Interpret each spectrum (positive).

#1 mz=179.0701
strong (>30%): 179.070 [C10H11O3+ (precursor)]
medium (5-30%): 147.044 [C9H7O2+] 161.060 [C10H9O2+] 133.062 119.049 [C8H7O+]
weak (<5%): 146.033 105.069 [C8H9+] 148.048 164.054 95.049 [C6H7O+] 118.041 123.009 91.050 163.089 136.046 110.032 111.042 108.058 137.020 137.059 107.044 120.055 97.024 105.044 123.040 135.047 81.033 103.053 133.106 93.067 134.066 109.100 115.055 121.102 165.050 143.062
Annotation: Tentatively Coniferyl aldehyde, COc1cc(C=CC=O)ccc1O (C10H10O3, [M+H]+). A better scan would help confirm this. (p = 0.67). Retention 2.8 min.
Chance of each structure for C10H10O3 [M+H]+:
Coniferyl aldehyde, COc1cc(C=CC=O)ccc1O: 0.67
3-(3-hydroxy-4-methoxyphenyl)prop-2-enal, COc1ccc(C=CC=O)cc1O: 0.04
not listed: 0.29

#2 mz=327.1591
strong (>30%): 137.059 [C8H9O2+] 163.074 [C10H11O2+] 327.159 [C20H23O4+ (precursor)] 295.133 [C19H19O3+] 133.064 [C9H9O+]
medium (5-30%): 325.197 151.073 138.063 131.047 296.137 235.111 [C17H15O+] 149.058 189.095 122.034 95.047 135.078 263.107 291.194 121.063
weak (<5%): 123.078 153.090 [C9H13O2+] 125.095 [C8H13O+] 325.134 125.056 132.052 203.106 [C13H15O2+] 167.109 145.066 165.089 164.082 307.164 307.192 181.049 233.153 193.124 309.204
Annotation: Ion formula C20H23O4+; adduct and structure open. A better scan would help confirm this. (p = 0.98). Retention 2.8 min.
Chance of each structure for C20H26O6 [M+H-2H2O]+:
Secoisolariciresinol, COc1cc(CC(CO)C(CO)Cc2ccc(O)c(OC)c2)ccc1O: 0.23
not listed: 0.77

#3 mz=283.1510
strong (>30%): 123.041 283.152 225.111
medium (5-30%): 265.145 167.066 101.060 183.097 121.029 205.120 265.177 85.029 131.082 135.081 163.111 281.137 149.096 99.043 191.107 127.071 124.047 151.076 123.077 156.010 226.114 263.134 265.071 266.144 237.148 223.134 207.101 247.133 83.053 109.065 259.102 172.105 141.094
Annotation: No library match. No formula scored well. Retention 2.6 min.

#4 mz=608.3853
strong (>30%): 608.385 [C26H58NO14+ (precursor)] 591.358 [C26H55O14+]
medium (5-30%): 89.059 [C4H9O2+ (*CCOCCO)] 133.085 [C6H13O3+ (*CCOCCOCCO)] 592.360 177.111 [C8H17O4+ (*CCOCCOCCOCCO)] 267.155
weak (<5%): 221.137 [C10H21O5+ (*CCOCCOCCOCCOCCO)] 87.043 593.369 265.164 [C12H25O6+ (*CCOCCOCCOCCOCCOCCO)] 309.189 365.158 309.164 [C24H21+] 325.199 365.191 547.332 [C24H51O13+ (*OCCOCCOCCOCCOCCOCCOCCOCCOCCOCCOCCOCCO)] 363.151 367.207 181.051 369.220 367.173 368.174 131.068 321.166 503.303 219.120 363.192 134.087 351.171 195.104 353.210 397.250 175.100 365.274 90.068
Annotation: [M+NH4]+ of C26H54O14, probably HO-PEG13-OH, OCCOCCOCCOCCOCCOCCOCCOCCOCCOCCOCCOCCOCCO. Class: Organooxygen compounds. (p = 0.85). Retention 2.8 min.
Chance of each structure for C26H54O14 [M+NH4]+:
HO-PEG13-OH, OCCOCCOCCOCCOCCOCCOCCOCCOCCOCCOCCOCCOCCO: 0.85
not listed: 0.15

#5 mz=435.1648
strong (>30%): 181.049 [C9H9O4+] 167.070 [C9H11O3+] 417.155 233.080 [C13H13O4+]
medium (5-30%): 235.097 [C13H15O4+] 263.093 251.090 [C13H15O5+] 182.053 399.138 418.159 387.146 219.103 201.055 [C12H9O3+] 107.051 384.122 435.167 [C22H27O9+ (precursor)] 205.087 236.100 419.163
weak (<5%): 356.125 367.119 189.058 293.144 381.132 [C22H21O6+] 249.107 211.060 [C10H11O5+] 372.125 221.080 115.053 295.092 191.105 355.120 405.151 223.133 175.078 400.147
Annotation: Tentatively Ciwujiatone, COc1cc(C(=O)C2COC(c3cc(OC)c(O)c(OC)c3)C2CO)cc(OC)c1O (C22H26O9, [M+H]+). Class: Furanoid lignans. (p = 0.59). Retention 2.7 min.
Chance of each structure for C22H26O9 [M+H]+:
Ciwujiatone, COc1cc(C(=O)C2COC(c3cc(OC)c(O)c(OC)c3)C2CO)cc(OC)c1O: 0.59
not listed: 0.41

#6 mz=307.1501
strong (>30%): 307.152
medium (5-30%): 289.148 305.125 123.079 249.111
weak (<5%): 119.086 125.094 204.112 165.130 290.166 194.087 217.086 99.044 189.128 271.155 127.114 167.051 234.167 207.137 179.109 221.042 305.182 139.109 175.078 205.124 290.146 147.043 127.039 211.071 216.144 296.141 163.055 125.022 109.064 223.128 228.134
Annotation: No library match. No formula scored well. Small ions: 127.039 C6H7O3+, 109.064 C7H9O+, 99.044 C5H7O2+. Retention 2.7 min.

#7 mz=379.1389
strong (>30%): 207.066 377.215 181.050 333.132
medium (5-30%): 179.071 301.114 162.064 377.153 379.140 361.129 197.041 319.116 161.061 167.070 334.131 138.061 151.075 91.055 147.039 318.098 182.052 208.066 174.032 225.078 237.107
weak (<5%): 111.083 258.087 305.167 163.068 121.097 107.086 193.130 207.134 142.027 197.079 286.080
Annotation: Ion formula C19H23O8+; adduct and structure open. A better scan would help confirm this. Retention 2.7 min.

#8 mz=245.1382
strong (>30%): 245.137 [C12H21O5+ (precursor)]
medium (5-30%): 171.100 125.095 227.126 [C12H19O4+] 97.101 [C7H13+] 189.111 [C9H17O4+] 83.085 [C6H11+]
weak (<5%): 107.088 141.091 [C8H13O2+] 143.104 208.140 153.090 [C9H13O2+] 172.109 135.079 [C9H11O+] 126.100 190.112 182.088 228.135 173.108 101.059 [C5H9O2+] 149.098 121.062 215.052 79.053 229.140 124.990 228.165 143.084 111.043 [C6H7O2+] 159.066 [C7H11O4+] 236.086 211.130 95.004 209.145 226.135 109.101
Annotation: C12H21O5+; most likely C12H20O5 as [M+H]+. No structure assigned. A better scan would help confirm this. (p = 0.75). Retention 2.8 min.

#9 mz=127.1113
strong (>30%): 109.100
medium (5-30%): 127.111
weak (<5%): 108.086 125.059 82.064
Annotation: Best ion formula, uncertain: C8H15O+. A better scan would help confirm this. Retention 2.7 min.

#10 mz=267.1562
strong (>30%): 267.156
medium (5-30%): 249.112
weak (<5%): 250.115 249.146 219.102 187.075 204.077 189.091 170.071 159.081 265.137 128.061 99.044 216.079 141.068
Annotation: Best ion formula, uncertain: C13H24NaO4+. A better scan would help confirm this. Retention 2.7 min.

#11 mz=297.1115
strong (>30%): 237.091 [C16H13O2+] 297.112 [C18H17O4+ (precursor)]
medium (5-30%): 279.101 [C18H15O3+] 219.081 238.094 209.096 [C15H13O+] 191.083 295.152 211.077 139.053 194.074 165.072
weak (<5%): 280.101 168.060 251.107 178.076 181.096 167.075 190.078 125.060 183.103 222.072 239.098 149.132 181.065 195.101 208.088 207.076 218.070 163.077 189.066 85.028 235.073 279.052 107.047 121.097
Annotation: C18H17O4+; most likely C18H16O4 as [M+H]+. No structure assigned. A better scan would help confirm this. (p = 0.78). Retention 2.7 min.

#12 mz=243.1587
strong (>30%): 143.106 [C8H15O2+] 125.094
medium (5-30%): 207.138 107.085 [C8H11+] 99.044 [C5H7O2+] 97.100 [C7H13+] 243.159 [C13H23O4+ (precursor)] 225.147 [C13H21O3+] 144.110 207.102 97.063 183.105 141.089 85.064 [C5H9O+] 81.068 109.067 121.097 83.048 126.098 101.060 [C5H9O2+] 174.072 208.131 179.110 110.104 95.049 [C6H7O+] 226.102
weak (<5%): 111.079 151.077 95.071 135.079 91.055 [C7H7+] 93.069 [C7H9+] 225.115 131.084 149.094 137.095
Annotation: Ion formula C13H23O4+; adduct and structure open. A better scan would help confirm this. (p = 0.95). Retention 2.7 min.

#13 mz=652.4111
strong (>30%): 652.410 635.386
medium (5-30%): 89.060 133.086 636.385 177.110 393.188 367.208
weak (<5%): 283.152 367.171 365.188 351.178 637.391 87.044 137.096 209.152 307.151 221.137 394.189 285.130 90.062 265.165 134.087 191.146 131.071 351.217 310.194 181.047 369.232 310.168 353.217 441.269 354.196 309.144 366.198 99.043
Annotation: [M+NH4]+ of C28H58O15, probably HO-PEG14-OH, OCCOCCOCCOCCOCCOCCOCCOCCOCCOCCOCCOCCOCCOCCO. Retention 2.8 min.

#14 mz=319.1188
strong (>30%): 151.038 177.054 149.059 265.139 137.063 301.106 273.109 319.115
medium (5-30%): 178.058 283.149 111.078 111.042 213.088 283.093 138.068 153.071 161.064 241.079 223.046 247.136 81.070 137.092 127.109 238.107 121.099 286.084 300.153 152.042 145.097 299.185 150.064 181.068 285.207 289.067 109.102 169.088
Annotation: Ion formula C17H19O6+; adduct and structure open. A better scan would help confirm this. Retention 2.7 min.

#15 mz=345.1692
strong (>30%): 137.059 [C8H9O2+] 163.075 [C10H11O2+]
medium (5-30%): 133.063 181.049 [C9H9O4+] 295.132 [C19H19O3+] 138.062 327.163 131.047 177.090 [C11H13O2+] 151.073
weak (<5%): 272.108 203.107 [C13H15O2+] 164.079 122.034 145.065 121.065 189.088 328.167 325.092 135.080 311.184 107.048 109.061 123.042 296.137 99.045 182.053 199.055 97.027 103.054 191.032 281.109 309.176 289.180 178.097 109.100
Annotation: Tentatively Secoisolariciresinol, COc1cc(CC(CO)C(CO)Cc2ccc(O)c(OC)c2)ccc1O (C20H26O6, [M+H-H2O]+). (p = 0.59). Retention 2.8 min.
Chance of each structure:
Secoisolariciresinol, COc1cc(CC(CO)C(CO)Cc2ccc(O)c(OC)c2)ccc1O as [M+H-H2O]+: 0.59
3,4-Divanillyltetrahydrofuran, COc1cc(CC2COCC2Cc2ccc(O)c(OC)c2)ccc1O as [M+H]+: 0.20
not listed: 0.21

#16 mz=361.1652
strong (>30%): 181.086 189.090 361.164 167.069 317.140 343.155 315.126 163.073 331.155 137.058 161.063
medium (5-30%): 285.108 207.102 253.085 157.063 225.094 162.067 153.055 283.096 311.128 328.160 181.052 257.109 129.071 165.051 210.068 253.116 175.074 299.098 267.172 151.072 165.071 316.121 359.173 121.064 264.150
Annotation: Best ion formula, uncertain: C20H25O6+. Retention 2.7 min.
